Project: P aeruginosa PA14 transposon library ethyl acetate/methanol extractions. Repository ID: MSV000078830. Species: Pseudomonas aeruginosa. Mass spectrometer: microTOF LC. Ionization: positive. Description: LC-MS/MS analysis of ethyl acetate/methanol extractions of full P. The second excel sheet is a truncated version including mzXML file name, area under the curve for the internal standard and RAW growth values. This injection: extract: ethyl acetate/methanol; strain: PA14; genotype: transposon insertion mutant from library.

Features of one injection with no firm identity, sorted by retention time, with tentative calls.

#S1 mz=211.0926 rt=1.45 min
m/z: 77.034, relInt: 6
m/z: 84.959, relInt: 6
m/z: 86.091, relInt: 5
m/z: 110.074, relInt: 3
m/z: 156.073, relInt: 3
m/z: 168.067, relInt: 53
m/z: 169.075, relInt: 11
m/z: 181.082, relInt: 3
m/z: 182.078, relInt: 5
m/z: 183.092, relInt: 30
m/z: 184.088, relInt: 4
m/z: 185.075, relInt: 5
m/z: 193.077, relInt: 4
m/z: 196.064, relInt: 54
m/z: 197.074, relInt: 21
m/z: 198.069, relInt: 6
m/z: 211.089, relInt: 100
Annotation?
Best ion formula, uncertain: C10H15N2OS+. Another ion of the same compound would help confirm this.

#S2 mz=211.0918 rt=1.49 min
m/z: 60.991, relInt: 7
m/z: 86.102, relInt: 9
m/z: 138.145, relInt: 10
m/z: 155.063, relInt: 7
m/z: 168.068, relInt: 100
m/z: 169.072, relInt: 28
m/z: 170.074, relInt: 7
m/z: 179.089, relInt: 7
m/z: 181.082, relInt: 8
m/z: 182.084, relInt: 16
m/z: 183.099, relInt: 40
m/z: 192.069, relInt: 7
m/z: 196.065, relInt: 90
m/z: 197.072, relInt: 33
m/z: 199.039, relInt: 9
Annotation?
Best ion formula, uncertain: C10H15N2OS+. Another ion of the same compound would help confirm this.

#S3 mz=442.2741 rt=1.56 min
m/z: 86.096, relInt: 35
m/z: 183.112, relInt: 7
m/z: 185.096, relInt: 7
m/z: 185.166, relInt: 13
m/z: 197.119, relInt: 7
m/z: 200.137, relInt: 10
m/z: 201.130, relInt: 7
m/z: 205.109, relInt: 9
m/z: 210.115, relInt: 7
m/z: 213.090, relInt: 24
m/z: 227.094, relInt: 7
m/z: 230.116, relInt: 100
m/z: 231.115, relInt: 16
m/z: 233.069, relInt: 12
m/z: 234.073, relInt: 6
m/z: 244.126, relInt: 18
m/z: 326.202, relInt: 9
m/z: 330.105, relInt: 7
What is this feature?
Ion C20H36N5O6+, likely [M+H]+ of C20H35N5O6; structure open. Confidence 0.81.
Fragment ions: 86.096: C5H12N+ | 183.112: C9H15N2O2+ | 185.096: C13H13O+ | 185.166: C10H21N2O+ | 197.119: C11H17O3+ | 200.137: C9H18N3O2+ | 213.090: C14H13O2+ | 227.094: C12H11N4O+ | 244.126: C5H18N5O6+ (loss of C15H18) | 326.202: C11H28N5O6+ (loss of C9H8)
Candidates for C20H35N5O6 [M+H]+, with the chance of each: 6% CCC(C)C(N)C(=O)NC(C(=O)N1CCCC1C(=O)NC(CC(N)=O)C(=O)O)C(C)C (in silico) | 4% CC(C)CC(N)C(=O)NC(C(=O)N1CCCC1C(=O)NC(CC(N)=O)C(=O)O)C(C)C (in silico) | 90% not listed

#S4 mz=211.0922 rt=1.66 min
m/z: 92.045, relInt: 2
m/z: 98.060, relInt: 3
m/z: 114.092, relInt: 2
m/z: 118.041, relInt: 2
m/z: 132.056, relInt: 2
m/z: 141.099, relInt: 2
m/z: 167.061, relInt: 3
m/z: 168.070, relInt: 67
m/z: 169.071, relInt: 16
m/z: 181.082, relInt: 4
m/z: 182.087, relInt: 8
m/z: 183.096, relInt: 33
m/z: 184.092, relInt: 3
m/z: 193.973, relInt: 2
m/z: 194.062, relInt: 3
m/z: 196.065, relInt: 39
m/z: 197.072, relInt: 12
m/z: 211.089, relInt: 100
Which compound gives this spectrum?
Best ion formula, uncertain: C10H15N2OS+. Another ion of the same compound would help confirm this.

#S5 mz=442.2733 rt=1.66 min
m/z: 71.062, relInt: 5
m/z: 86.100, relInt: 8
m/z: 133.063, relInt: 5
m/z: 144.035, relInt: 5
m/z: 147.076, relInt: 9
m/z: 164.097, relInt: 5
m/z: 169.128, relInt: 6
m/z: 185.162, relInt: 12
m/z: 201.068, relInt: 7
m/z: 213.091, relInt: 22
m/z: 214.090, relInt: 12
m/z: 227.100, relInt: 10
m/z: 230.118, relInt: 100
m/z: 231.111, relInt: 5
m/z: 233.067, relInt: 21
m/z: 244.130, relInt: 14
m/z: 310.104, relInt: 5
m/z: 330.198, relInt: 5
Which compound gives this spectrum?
Best ion formula, uncertain: C25H36N3O4+. This spectrum alone may not be enough to confirm it. Confidence 0.57.
Fragment ions: 71.062: C3H7N2+ | 147.076: C5H11N2O3+ | 213.091: C14H13O2+ | 227.100: C10H15N2O4+ | 230.118: C14H16NO2+ | 231.111: C13H15N2O2+ | 244.130: C10H18N3O4+ (loss of C15H18) | 330.198: C22H24N3+ (loss of C3H12O4)

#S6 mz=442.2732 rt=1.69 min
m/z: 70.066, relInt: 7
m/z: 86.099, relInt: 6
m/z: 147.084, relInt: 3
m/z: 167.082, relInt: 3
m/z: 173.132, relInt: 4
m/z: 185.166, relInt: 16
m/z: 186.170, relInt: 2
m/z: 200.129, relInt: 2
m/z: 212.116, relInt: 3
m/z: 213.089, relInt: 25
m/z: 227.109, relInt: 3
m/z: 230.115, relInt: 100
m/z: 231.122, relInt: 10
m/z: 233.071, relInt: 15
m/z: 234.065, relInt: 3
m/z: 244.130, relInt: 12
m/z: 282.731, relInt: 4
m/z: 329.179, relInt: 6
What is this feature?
Ion C20H36N5O6+, likely [M+H]+ of C20H35N5O6; structure open. Confidence 0.82.
Fragment ions: 70.066: C4H8N+ | 173.132: C13H17+ | 185.166: C10H21N2O+ | 233.071: C15H9N2O+ | 244.130: C10H18N3O4+ (loss of C10H18N2O2) | 329.179: C14H25N4O5+ (loss of C6H11NO)
Candidates for C20H35N5O6 [M+H]+, with the chance of each: 6% CCC(C)C(N)C(=O)NC(C(=O)N1CCCC1C(=O)NC(CC(N)=O)C(=O)O)C(C)C (in silico) | 4% CC(C)CC(N)C(=O)NC(C(=O)N1CCCC1C(=O)NC(CC(N)=O)C(=O)O)C(C)C (in silico) | 90% not listed

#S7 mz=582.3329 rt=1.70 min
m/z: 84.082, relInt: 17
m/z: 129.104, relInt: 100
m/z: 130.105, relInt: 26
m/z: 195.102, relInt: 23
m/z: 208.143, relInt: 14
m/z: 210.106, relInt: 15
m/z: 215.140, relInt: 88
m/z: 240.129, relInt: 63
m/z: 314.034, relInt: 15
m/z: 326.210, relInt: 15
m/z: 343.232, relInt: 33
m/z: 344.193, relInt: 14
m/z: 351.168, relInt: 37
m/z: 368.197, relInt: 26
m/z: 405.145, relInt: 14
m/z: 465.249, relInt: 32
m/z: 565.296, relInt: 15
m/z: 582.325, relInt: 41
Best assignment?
Ion C26H44N7O8+, likely [M+H]+ of C26H43N7O8; structure open. This scan alone may not settle the call. Confidence 0.79.
Fragment ions: 84.082: C5H10N+ | 129.104: C6H13N2O+ | 195.102: C11H15O3+ | 215.140: C10H19N2O3+ | 240.129: C6H18N5O5+ | 351.168: C16H23N4O5+ | 565.296: C26H41N6O8+ (loss of NH3) | 582.325: precursor
Candidates for C26H43N7O8 [M+H]+, with the chance of each: 12% CC(C)C(NC(=O)C1CCCN1C(=O)C(CCCCN)NC(=O)C(CCC(N)=O)NC(=O)C1CCC(=O)N1)C(=O)O (in silico) | 88% not listed

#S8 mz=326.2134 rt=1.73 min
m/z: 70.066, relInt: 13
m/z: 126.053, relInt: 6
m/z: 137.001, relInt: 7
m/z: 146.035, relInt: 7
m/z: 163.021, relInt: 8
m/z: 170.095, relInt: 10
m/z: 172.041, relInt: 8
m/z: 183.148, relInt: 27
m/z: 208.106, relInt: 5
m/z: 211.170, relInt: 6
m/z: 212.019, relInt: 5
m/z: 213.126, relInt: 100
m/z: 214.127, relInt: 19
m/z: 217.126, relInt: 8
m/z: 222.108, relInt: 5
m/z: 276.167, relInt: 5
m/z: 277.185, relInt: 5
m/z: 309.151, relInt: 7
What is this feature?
Best ion formula, uncertain: C21H28NO2+. This scan alone may not settle the call. Confidence 0.79.
Fragment ions: 70.066: C4H8N+ | 126.053: C6H8NO2+ | 170.095: C12H12N+ (loss of C9H16O2) | 172.041: C10H6NO2+ (loss of C11H22) | 211.170: C13H23O2+ (loss of C8H5N) | 213.126: C15H17O+ (loss of C6H11NO)

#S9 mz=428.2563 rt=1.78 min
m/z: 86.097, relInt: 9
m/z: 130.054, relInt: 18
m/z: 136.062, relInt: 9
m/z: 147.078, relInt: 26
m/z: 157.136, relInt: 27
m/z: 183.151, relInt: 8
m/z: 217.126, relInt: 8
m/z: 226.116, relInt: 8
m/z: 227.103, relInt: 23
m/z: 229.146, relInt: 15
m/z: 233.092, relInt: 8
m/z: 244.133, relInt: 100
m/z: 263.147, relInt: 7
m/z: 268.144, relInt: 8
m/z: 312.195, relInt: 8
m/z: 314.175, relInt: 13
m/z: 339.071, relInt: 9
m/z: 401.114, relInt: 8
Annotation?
Ion C19H34N5O6+, likely [M+H]+ of C19H33N5O6; structure open. This scan alone may not settle the call. Confidence 0.73.
Fragment ions: 86.097: C5H12N+ | 147.078: C5H11N2O3+ | 183.151: C10H19N2O+ | 227.103: C10H15N2O4+ | 229.146: C13H17N4+ (loss of C6H17NO6) | 233.092: C12H13N2O3+ (loss of C7H21N3O3) | 263.147: C12H23O6+ (loss of C7H11N5) | 268.144: C16H18N3O+ (loss of C3H16N2O5)
Candidates for C19H33N5O6 [M+H]+, with the chance of each: 9% CCC(C)C(NC(=O)C(C)N)C(=O)N1CCCC1C(=O)NC(CCC(N)=O)C(=O)O (in silico) | 6% CC(C)CC(NC(=O)C(C)N)C(=O)N1CCCC1C(=O)NC(CCC(N)=O)C(=O)O (in silico) | 85% not listed

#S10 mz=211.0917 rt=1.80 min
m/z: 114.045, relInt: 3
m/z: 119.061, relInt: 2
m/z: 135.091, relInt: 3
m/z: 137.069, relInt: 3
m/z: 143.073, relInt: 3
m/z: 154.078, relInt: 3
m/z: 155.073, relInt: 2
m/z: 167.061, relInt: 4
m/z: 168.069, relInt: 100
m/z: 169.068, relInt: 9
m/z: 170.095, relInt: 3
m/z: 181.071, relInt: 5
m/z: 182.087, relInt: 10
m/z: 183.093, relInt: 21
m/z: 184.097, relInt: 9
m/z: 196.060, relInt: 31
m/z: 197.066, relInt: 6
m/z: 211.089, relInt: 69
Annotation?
Best ion formula, uncertain: C10H15N2OS+. Another ion of the same compound would help confirm this. Much of the strong signal is not assigned to this ion.

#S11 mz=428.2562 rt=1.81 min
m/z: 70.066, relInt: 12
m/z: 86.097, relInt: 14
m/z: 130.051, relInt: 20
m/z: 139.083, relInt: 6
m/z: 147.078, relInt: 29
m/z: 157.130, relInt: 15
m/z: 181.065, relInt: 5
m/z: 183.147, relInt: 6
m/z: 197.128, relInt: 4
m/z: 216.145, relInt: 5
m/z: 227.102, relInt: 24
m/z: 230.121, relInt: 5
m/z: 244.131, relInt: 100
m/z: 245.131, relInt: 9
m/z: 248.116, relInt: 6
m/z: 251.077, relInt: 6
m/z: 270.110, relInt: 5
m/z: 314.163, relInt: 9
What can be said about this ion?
Best ion formula, uncertain: C19H34N5O6+. This scan alone may not settle the call. Confidence 0.67.
Fragment ions: 70.066: C4H8N+ | 86.097: C5H12N+ | 130.051: C5H8NO3+ | 181.065: C13H9O+ | 197.128: C10H17N2O2+ | 216.145: C8H18N5O2+ | 227.102: C10H15N2O4+ | 244.131: C10H18N3O4+ (loss of C9H16N2O2)
Candidates for C19H33N5O6 [M+H]+, with the chance of each: 8% CCC(C)C(NC(=O)C(C)N)C(=O)N1CCCC1C(=O)NC(CCC(N)=O)C(=O)O (in silico) | 5% CC(C)CC(NC(=O)C(C)N)C(=O)N1CCCC1C(=O)NC(CCC(N)=O)C(=O)O (in silico) | 87% not listed

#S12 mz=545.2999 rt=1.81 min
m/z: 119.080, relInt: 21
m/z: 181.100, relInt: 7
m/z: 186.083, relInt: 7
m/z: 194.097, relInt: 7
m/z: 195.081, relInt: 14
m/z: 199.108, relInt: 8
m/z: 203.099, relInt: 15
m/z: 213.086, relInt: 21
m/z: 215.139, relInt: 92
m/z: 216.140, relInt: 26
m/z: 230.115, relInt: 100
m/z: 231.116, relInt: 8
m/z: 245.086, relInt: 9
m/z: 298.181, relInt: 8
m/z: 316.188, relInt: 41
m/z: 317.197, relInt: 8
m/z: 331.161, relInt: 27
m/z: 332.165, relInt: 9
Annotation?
Ion C23H41N6O9+, likely [M+H]+ of C23H40N6O9; structure open. This scan alone may not settle the call. Confidence 0.87.
Fragment ions: 181.100: C14H13+ | 194.097: C14H12N+ | 195.081: C14H11O+ | 199.108: C9H15N2O3+ | 213.086: C9H13N2O4+ | 215.139: C10H19N2O3+ | 216.140: C14H18NO+ | 230.115: C9H16N3O4+ | 298.181: C19H24NO2+
Candidates for C23H40N6O9 [M+H]+, with the chance of each: 18% CC(C)C(NC(=O)C1CCCN1C(=O)C(NC(=O)C(CCC(N)=O)NC(=O)C(N)C(C)O)C(C)O)C(=O)O (in silico) | 82% not listed

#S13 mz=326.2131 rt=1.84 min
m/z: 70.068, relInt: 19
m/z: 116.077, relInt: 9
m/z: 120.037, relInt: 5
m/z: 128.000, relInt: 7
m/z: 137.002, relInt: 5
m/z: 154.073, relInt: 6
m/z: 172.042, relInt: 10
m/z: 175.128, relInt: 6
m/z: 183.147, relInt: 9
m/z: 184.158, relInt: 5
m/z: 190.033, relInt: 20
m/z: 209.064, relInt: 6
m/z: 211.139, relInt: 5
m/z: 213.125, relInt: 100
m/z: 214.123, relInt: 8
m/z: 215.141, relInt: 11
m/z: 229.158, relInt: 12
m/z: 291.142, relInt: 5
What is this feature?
Best ion formula, uncertain: C21H28NO2+. This scan alone may not settle the call. Confidence 0.75.
Fragment ions: 213.125: C15H17O+ (loss of C6H11NO) | 214.123: C14H16NO+ (loss of C7H12O) | 215.141: C15H19O+ (loss of C6H9NO) | 229.158: C16H21O+ (loss of C5H7NO)

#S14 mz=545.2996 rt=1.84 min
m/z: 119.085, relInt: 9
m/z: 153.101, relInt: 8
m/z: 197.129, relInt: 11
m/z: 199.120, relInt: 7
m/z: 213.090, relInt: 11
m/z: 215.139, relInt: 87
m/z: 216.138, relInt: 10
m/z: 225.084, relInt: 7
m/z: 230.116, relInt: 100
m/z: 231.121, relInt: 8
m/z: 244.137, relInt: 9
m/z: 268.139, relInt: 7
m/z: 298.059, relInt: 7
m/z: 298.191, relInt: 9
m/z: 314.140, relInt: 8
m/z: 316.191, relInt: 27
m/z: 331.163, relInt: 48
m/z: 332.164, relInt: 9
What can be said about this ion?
Ion C23H41N6O9+, likely [M+H]+ of C23H40N6O9; structure open. This scan alone may not settle the call. Confidence 0.81.
Fragment ions: 119.085: C9H11+ | 153.101: C8H13N2O+ | 197.129: C10H17N2O2+ | 215.139: C10H19N2O3+ | 216.138: C14H18NO+ | 225.084: C5H13N4O6+ | 230.116: C14H16NO2+ | 316.191: C19H26NO3+ | 331.163: C13H23N4O6+

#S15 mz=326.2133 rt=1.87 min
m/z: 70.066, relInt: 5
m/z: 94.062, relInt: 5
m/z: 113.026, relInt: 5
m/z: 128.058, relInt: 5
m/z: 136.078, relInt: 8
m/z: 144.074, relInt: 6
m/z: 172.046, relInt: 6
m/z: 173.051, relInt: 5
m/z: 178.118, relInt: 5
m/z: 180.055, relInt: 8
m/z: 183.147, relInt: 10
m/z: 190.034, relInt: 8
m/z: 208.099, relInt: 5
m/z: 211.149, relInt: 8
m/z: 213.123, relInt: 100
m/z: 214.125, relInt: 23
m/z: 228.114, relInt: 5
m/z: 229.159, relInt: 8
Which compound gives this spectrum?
Best ion formula, uncertain: C21H28NO2+. This scan alone may not settle the call. Much of the strong signal is not assigned to this ion.
